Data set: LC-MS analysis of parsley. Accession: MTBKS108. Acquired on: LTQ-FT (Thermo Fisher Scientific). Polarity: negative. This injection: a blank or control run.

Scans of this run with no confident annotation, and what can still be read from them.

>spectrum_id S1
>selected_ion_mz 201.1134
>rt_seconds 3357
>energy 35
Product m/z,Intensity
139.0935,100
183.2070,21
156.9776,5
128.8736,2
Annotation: Ion formula C10H17O4-; adduct and structure open. Some main peaks are unassigned, so the spectrum may be mixed.

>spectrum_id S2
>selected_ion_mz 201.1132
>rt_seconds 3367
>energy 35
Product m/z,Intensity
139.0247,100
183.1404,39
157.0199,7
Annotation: Ion formula C10H17O4-; adduct and structure open. Some main peaks are unassigned, so the spectrum may be mixed.

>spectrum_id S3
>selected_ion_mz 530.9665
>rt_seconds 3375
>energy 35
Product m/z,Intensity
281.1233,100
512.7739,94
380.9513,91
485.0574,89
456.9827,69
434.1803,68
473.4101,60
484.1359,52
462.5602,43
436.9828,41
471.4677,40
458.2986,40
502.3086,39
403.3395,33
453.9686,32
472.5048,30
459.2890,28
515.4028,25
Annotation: Tentative composition C14H12O20P-. Some main peaks are unassigned, so the spectrum may be mixed.

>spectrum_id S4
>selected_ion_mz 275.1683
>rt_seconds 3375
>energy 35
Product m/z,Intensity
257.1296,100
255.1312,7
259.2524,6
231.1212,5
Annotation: Tentative composition C14H27O3S-. This scan alone may not settle the call. Some main peaks are unassigned, so the spectrum may be mixed.

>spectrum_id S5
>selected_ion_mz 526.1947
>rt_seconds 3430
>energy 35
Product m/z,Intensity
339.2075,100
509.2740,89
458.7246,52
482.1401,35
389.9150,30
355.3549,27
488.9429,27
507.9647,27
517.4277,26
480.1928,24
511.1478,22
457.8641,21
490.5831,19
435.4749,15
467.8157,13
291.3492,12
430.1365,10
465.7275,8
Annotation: Tentative composition C28H27F3N3O4-. Some main peaks are unassigned, so the spectrum may be mixed.

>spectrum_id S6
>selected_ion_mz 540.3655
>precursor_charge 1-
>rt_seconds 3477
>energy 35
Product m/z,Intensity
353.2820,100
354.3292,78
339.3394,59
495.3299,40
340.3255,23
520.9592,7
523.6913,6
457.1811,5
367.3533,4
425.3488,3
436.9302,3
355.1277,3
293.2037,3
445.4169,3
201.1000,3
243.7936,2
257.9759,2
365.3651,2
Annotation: Ranked ion formulas (unconfirmed): C28H50N3O7- (60% of fragment height).

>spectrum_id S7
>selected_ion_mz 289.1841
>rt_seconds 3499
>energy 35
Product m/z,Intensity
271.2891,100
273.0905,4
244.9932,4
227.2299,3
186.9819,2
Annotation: Tentative composition C15H29O3S-. This scan alone may not settle the call. Some main peaks are unassigned, so the spectrum may be mixed.

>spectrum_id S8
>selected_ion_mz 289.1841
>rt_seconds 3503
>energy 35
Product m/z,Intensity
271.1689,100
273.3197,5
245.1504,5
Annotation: Tentative composition C15H29O3S-. This scan alone may not settle the call. Some main peaks are unassigned, so the spectrum may be mixed.
